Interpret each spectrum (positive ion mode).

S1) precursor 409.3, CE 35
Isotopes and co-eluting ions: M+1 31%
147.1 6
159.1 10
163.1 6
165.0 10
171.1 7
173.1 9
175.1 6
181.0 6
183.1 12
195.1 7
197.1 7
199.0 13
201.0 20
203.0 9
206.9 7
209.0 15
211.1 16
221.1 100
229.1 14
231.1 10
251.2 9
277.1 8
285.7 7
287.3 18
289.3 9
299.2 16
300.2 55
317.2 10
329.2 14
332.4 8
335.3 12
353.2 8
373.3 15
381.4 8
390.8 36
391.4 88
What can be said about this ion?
Tentative composition C27H37O3+. The call may need more than this one scan. tR 98.3 min.

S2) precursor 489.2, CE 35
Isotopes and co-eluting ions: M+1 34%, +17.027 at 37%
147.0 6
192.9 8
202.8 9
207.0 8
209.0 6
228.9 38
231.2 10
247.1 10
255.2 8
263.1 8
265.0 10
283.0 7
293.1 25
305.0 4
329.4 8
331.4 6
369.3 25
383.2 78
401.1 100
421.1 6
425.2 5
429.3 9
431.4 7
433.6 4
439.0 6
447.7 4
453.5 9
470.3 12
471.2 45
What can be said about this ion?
Tentative composition C30H33O6+. The call may need more than this one scan. tR 98.5 min.

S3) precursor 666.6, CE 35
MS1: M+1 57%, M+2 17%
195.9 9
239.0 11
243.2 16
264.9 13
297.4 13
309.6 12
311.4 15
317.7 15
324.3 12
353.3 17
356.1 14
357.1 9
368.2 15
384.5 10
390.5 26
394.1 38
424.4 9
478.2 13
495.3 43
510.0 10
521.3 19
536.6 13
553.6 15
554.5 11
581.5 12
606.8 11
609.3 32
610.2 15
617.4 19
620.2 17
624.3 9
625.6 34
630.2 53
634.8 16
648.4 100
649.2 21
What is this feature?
Tentative composition C41H80NO5+. The call may need more than this one scan. tR 98.6 min.

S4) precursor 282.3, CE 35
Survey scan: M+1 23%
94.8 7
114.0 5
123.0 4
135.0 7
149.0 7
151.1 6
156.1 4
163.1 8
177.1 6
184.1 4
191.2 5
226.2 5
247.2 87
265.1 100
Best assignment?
Tentative composition C18H36NO+. The call may need more than this one scan. tR 98.6 min.

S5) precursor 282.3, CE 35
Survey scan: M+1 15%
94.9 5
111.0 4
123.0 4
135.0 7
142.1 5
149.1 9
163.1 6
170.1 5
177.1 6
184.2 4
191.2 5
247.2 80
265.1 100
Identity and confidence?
Tentative composition C18H36NO+. The call may need more than this one scan. tR 98.7 min.

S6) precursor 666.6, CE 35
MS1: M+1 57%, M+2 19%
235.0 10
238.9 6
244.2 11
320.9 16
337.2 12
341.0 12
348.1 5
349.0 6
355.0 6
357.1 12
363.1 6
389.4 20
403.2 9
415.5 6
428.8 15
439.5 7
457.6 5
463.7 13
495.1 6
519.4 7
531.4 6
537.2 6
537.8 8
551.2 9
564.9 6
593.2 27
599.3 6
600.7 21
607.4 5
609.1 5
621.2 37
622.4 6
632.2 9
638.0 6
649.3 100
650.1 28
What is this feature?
Tentative composition C41H80NO5+. The call may need more than this one scan. tR 98.8 min.

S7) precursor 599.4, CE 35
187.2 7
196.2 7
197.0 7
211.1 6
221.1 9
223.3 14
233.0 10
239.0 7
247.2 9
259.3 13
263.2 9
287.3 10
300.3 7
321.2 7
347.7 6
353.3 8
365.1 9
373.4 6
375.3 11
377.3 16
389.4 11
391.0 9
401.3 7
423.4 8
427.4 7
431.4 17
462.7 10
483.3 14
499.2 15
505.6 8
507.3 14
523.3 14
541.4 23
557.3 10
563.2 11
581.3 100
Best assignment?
Tentative composition C40H55O4+. The call may need more than this one scan. tR 99.1 min.

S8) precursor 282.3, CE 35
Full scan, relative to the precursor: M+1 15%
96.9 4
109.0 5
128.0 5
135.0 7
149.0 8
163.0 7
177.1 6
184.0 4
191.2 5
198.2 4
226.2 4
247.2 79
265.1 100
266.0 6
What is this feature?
Tentative composition C18H36NO+. The call may need more than this one scan. tR 99.2 min.

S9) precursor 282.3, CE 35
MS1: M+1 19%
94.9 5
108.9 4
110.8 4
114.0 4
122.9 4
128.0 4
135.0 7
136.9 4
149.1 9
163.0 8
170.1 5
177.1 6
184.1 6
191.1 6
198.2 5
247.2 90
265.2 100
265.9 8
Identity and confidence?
Tentative composition C18H36NO+. The call may need more than this one scan. tR 99.2 min.

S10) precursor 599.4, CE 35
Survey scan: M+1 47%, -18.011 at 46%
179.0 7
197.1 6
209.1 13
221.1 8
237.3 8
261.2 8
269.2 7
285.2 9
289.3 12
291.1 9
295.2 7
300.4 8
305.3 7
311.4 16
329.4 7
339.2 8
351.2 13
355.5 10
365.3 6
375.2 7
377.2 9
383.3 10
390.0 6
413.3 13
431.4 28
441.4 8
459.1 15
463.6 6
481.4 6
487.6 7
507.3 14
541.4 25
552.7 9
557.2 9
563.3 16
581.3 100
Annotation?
Tentative composition C40H55O4+. The call may need more than this one scan. tR 99.5 min.

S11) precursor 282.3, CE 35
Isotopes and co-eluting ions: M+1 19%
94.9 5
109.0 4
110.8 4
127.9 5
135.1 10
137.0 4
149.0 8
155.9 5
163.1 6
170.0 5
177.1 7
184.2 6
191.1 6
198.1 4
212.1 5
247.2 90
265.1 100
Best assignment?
Tentative composition C18H36NO+. The call may need more than this one scan. tR 99.6 min.

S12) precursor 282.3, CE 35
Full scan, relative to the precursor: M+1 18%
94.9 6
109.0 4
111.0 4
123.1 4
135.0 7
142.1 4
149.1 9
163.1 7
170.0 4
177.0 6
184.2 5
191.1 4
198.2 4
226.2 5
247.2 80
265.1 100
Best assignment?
Tentative composition C18H36NO+. The call may need more than this one scan. tR 99.6 min.

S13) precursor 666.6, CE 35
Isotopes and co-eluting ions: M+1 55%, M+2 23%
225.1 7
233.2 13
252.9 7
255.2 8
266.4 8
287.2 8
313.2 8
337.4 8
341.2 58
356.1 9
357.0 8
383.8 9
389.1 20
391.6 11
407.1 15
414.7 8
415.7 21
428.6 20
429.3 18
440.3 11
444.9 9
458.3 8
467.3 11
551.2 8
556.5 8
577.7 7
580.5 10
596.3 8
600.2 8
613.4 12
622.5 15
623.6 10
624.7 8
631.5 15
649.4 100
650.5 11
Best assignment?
Tentative composition C41H80NO5+. The call may need more than this one scan. tR 99.8 min.

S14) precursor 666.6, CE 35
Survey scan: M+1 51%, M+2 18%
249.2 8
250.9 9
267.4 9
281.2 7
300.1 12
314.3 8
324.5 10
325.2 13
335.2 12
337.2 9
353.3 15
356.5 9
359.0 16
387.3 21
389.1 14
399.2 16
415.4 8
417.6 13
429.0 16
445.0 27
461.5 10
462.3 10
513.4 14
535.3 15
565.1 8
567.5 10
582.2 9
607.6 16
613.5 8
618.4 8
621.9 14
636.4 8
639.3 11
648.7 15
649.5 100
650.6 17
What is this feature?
Tentative composition C41H80NO5+. The call may need more than this one scan. tR 99.9 min.

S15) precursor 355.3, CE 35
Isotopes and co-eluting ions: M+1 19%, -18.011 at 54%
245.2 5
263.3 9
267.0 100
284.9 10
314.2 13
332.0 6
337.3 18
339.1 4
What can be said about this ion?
Tentative composition C21H39O4+. The call may need more than this one scan. tR 100.0 min.

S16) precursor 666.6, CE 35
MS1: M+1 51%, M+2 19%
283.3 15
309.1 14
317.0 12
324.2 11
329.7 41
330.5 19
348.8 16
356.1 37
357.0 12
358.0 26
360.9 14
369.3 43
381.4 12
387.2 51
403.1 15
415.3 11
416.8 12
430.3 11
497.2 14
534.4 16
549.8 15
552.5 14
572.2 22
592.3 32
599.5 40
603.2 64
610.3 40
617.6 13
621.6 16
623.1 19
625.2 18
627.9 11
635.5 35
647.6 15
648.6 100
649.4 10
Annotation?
Tentative composition C41H80NO5+. The call may need more than this one scan. tR 100.0 min.

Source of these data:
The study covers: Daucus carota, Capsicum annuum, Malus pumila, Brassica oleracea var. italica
Mass spectrometer: LTQ-FT (Thermo Fisher Scientific)
This injection: organism: Cucurbita maxima; tissue: fruit; isolate: KDRI2022_SE62_KP014
Data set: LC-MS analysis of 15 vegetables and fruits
